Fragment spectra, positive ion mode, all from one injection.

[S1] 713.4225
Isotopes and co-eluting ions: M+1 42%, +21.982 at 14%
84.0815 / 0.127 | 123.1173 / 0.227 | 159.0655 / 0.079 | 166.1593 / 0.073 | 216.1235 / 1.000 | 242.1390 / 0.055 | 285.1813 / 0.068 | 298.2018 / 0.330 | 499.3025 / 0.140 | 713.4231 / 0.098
C34H62N2NaO12+; most likely C17H31NO6 as [2M+Na]+. No structure assigned. Another ion of the same compound would help confirm this. Elutes at 51 s. Energy setting: 27.5.

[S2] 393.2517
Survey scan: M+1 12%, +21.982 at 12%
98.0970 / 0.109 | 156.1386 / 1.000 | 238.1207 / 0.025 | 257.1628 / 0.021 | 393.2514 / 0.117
Small ions: 156.1386 C9H18NO+, 98.0970 C6H12N+. Tentative formulas, best first: C18H38N2O5P+ (100% of fragment height). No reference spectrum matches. Elutes at 52 s. Energy setting: 27.5.

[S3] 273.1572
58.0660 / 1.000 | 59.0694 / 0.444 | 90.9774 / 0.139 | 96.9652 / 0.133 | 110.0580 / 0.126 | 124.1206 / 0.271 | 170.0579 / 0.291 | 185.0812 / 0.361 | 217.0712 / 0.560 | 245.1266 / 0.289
Likely Lidocaine-N-Oxide, CC[N+]([O-])(CC)CC(=O)Nc1c(C)cccc1C (C14H22N2O2, [M+Na]+). Class: Carboxylic acids and derivatives. Another ion of the same compound would help confirm this. The spectrum may be mixed. Elutes at 52 s. Energy setting: 27.5.

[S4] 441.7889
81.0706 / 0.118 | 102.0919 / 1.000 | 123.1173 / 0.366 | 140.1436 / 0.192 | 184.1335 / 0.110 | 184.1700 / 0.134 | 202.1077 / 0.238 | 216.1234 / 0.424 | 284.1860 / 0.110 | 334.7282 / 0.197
Likely multiply charged ion. Another ion of the same compound would help confirm this. The spectrum may be mixed. Elutes at 52 s. Energy setting: 27.5.

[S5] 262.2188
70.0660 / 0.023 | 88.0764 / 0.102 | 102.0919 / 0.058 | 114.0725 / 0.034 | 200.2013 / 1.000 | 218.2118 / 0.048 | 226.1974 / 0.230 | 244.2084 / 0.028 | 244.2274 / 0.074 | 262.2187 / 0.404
Small ions: 102.0919 C5H12NO+, 88.0764 C4H10NO+. No formula scored well. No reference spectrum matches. The spectrum may be mixed. Elutes at 53 s. Energy setting: 27.5.

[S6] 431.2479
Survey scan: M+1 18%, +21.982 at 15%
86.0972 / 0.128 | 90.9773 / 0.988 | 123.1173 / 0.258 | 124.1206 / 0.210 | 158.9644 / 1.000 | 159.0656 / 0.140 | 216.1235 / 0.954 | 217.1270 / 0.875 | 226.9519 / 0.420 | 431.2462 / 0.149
Ion formula C21H36NO8+; adduct and structure open. What was isolated is the M+1 isotope of that ion. Elutes at 53 s. Energy setting: 27.5.

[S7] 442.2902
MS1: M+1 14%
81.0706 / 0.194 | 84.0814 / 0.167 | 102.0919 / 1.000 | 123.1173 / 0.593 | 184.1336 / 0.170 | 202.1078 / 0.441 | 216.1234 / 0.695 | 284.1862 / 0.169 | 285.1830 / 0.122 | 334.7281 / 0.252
Small ions: 123.1173 C9H15+, 102.0919 C5H12NO+, 84.0814 C5H10N+, 81.0706 C6H9+. Possible markers: 84.0814 (lysine or pipecolate immonium). No formula scored well. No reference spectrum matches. Elutes at 53 s. Energy setting: 27.5.

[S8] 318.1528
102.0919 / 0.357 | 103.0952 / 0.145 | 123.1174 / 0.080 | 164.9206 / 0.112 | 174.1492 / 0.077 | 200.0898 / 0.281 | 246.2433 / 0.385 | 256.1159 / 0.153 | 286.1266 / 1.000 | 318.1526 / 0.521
Losses from the precursor: CH4O to 286.1266. Small ions: 174.1492 C9H20NO2+, 123.1174 C9H15+, 102.0919 C5H12NO+. No formula scored well. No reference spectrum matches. Elutes at 53 s. Energy setting: 27.5.

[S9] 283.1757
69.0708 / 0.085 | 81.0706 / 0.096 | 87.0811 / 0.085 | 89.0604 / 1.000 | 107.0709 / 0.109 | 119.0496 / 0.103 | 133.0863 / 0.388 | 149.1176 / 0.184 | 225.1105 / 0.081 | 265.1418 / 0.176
Likely Hexaethylene glycol, OCCOCCOCCOCCOCCOCCO (C12H26O7, [M+H]+). The spectrum may be mixed. Elutes at 54 s. Energy setting: 27.5.
Ranked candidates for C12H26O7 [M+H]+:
  Hexaethylene glycol, OCCOCCOCCOCCOCCOCCO (0.80)
  not listed (0.20)

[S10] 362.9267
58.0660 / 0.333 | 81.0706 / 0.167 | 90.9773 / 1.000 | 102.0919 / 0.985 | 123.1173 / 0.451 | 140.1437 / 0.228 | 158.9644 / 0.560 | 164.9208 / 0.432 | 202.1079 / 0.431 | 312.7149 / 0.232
Small ions: 140.1437 C9H18N+, 123.1173 C9H15+, 102.0919 C5H12NO+, 81.0706 C6H9+. No formula scored well. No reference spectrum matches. The spectrum may be mixed. Elutes at 54 s. Energy setting: 27.5.

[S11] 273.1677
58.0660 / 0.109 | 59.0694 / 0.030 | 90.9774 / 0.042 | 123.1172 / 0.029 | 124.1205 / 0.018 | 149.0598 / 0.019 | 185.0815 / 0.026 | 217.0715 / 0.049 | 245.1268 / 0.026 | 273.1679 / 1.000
Ion formula C12H26NaO5+; adduct and structure open. Another ion of the same compound would help confirm this. The spectrum may be mixed. Elutes at 54 s. Energy setting: 27.5.

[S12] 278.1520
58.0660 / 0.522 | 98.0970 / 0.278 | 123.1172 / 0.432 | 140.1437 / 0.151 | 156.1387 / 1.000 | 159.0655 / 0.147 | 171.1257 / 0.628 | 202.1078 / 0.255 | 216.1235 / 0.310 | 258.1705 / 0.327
Small ions: 156.1387 C9H18NO+, 140.1437 C9H18N+, 123.1172 C9H15+, 98.0970 C6H12N+. No formula scored well. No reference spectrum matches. The spectrum may be mixed. Elutes at 55 s. Energy setting: 27.5.

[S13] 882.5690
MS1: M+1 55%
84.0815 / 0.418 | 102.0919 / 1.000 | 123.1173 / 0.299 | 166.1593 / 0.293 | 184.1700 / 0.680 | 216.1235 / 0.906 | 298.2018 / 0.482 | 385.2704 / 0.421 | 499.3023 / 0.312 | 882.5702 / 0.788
Small ions: 166.1593 C11H20N+, 123.1173 C9H15+, 102.0919 C5H12NO+, 84.0815 C5H10N+. Possible markers: 84.0815 (lysine or pipecolate immonium). No formula scored well. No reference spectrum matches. Elutes at 55 s. Energy setting: 27.5.

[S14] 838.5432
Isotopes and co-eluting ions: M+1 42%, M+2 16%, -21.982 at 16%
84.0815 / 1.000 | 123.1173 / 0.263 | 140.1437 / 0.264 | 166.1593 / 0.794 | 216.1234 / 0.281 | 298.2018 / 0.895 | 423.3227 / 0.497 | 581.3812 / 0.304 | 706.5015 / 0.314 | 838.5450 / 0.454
Losses from the precursor: C5H8O4 to 706.5015. Small ions: 166.1593 C11H20N+, 140.1437 C9H18N+, 123.1173 C9H15+, 84.0815 C5H10N+. Possible markers: 84.0815 (lysine or pipecolate immonium). No formula scored well. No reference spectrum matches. Elutes at 55 s. Energy setting: 27.5.

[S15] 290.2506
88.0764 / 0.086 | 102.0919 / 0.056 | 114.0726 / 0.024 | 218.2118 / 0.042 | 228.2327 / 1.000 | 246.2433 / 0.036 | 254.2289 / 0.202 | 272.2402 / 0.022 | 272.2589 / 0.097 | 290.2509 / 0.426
Tentative composition C16H34NO3+. What was isolated is the M+2 isotope of that ion. The spectrum may be mixed. Elutes at 55 s. Energy setting: 27.5.

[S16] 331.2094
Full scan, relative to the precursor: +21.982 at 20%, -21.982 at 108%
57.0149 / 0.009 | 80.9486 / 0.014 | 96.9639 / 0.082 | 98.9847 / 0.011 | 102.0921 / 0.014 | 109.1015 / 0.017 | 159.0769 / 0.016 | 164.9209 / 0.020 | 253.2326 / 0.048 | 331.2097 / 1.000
Ion formula C15H32NaO6+; adduct and structure open. Another ion of the same compound would help confirm this. Elutes at 55 s. Energy setting: 27.5.

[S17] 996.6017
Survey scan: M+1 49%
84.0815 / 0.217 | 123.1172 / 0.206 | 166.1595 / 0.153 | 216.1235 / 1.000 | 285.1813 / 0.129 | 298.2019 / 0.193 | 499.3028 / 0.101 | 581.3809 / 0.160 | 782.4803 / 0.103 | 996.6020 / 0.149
Small ions: 166.1595 C11H20N+, 123.1172 C9H15+, 84.0815 C5H10N+. Possible markers: 84.0815 (lysine or pipecolate immonium). No formula scored well. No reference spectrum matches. Elutes at 56 s. Energy setting: 27.5.

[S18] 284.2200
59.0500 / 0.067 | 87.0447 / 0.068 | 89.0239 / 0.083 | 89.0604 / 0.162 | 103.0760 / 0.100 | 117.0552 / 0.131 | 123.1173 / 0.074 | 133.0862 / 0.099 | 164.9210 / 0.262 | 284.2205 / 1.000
Ion formula C14H31NNaO3+; adduct and structure open. Class: Organonitrogen compounds. Another ion of the same compound would help confirm this. The spectrum may be mixed. Elutes at 56 s. Energy setting: 27.5.

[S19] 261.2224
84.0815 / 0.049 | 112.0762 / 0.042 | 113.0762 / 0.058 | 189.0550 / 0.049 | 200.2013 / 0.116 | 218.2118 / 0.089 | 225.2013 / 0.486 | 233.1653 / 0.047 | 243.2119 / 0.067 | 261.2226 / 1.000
Losses from the precursor: 2 H2O to 225.2013. No formula scored well. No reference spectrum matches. The spectrum may be mixed. Elutes at 56 s. Energy setting: 27.5.

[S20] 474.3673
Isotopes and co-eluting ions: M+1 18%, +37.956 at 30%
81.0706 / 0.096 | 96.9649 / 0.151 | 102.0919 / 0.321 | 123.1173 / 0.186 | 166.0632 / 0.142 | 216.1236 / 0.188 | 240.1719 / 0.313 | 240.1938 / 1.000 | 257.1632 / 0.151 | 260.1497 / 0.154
Small ions: 123.1173 C9H15+, 102.0919 C5H12NO+, 81.0706 C6H9+. No formula scored well. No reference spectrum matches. Elutes at 56 s. Energy setting: 27.5.

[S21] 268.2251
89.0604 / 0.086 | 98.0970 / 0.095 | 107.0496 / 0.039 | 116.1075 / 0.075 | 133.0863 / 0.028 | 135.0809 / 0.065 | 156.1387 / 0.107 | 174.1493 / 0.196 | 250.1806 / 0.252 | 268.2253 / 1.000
Small ions: 174.1493 C9H20NO2+, 116.1075 C6H14NO+, 89.0604 C4H9O2+. Possible markers: 89.0604 (polyethylene glycol unit). No formula scored well. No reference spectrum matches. The spectrum may be mixed. Elutes at 58 s. Energy setting: 27.5.

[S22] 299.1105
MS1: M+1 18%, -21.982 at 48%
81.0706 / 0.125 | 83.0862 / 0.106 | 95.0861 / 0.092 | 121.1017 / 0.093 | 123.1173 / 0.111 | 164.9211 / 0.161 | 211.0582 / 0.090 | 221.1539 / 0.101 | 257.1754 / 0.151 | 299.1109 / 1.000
Ion formula C12H20NaO7+; adduct and structure open. Elutes at 59 s. Energy setting: 27.5.

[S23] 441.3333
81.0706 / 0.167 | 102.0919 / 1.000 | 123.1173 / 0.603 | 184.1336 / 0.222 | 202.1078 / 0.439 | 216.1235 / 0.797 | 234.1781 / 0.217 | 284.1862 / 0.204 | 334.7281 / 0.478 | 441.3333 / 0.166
Tentative composition C24H45N2O5+. The spectrum may be mixed. Elutes at 59 s. Energy setting: 27.5.

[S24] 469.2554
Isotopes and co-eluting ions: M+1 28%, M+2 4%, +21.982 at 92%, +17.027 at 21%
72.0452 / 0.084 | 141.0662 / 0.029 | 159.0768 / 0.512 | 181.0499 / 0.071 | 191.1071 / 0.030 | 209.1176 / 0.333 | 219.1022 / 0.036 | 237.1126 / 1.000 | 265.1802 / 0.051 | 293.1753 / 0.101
Small ions: 159.0768 C6H11N2O3+. Tentative formulas, best first: C23H37N2O8+ (90% of fragment height). If right, neutral C23H36N2O8, [M+H]+. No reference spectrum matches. Elutes at 60 s. Energy setting: 27.5.

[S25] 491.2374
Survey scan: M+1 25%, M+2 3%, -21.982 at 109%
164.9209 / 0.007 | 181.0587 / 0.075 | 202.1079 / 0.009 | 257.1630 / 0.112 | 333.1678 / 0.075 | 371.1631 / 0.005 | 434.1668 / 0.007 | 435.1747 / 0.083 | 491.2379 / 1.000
Losses from the precursor: C4H8 to 435.1747. Tentative formulas, best first: C23H36N2NaO8+ (90% of fragment height). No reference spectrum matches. Elutes at 60 s. Energy setting: 27.5.

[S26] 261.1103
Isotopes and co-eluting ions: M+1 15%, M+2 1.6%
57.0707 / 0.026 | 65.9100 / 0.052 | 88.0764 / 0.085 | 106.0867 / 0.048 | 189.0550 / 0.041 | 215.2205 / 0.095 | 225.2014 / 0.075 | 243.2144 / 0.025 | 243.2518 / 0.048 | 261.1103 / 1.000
Small ions: 106.0867 C4H12NO2+, 88.0764 C4H10NO+. No formula scored well. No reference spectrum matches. Elutes at 60 s. Energy setting: 27.5.

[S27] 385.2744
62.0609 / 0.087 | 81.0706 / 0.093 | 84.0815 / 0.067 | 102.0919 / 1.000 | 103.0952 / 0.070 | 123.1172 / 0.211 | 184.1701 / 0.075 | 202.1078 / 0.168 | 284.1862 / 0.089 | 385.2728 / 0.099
Small ions: 123.1172 C9H15+, 102.0919 C5H12NO+, 84.0815 C5H10N+, 81.0706 C6H9+. No formula scored well. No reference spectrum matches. Elutes at 60 s. Energy setting: 27.5.

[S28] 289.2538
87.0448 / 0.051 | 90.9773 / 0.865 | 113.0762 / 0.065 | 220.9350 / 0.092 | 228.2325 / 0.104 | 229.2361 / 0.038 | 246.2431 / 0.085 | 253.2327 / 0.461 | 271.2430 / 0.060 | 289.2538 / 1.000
Losses from the precursor: 2 H2O to 253.2327. Small ions: 87.0448 C4H7O2+. No formula scored well. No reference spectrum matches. Elutes at 60 s. Energy setting: 27.5.

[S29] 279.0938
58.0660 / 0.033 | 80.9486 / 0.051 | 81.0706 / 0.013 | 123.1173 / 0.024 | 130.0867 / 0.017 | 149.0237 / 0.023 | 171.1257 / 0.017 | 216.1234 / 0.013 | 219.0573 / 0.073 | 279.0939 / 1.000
Tentative composition C18H16OP+. The spectrum may be mixed. Elutes at 61 s. Energy setting: 27.5.

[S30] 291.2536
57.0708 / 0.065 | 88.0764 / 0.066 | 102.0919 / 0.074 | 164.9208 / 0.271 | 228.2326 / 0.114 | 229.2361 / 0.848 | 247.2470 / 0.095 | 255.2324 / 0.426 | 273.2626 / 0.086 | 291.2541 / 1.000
Losses from the precursor: 2 H2O to 255.2324. Tentative composition C16H35O4+. The call may need more than this one scan. The spectrum may be mixed. Elutes at 61 s. Energy setting: 27.5.

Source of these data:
Organism or sample type: Homo sapiens
Instrument: Thermo Q Exactive Orbitrap
Study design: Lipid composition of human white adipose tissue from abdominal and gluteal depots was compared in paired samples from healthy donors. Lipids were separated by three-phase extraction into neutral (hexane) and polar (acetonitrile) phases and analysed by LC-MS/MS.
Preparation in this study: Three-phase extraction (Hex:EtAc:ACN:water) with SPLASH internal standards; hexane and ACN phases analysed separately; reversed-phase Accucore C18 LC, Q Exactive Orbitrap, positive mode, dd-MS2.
Clinical group: healthy
Extract: acetonitrile phase (polar lipids)
Material: adipose tissue
This injection: sample source: Abdominal WAT
Dataset: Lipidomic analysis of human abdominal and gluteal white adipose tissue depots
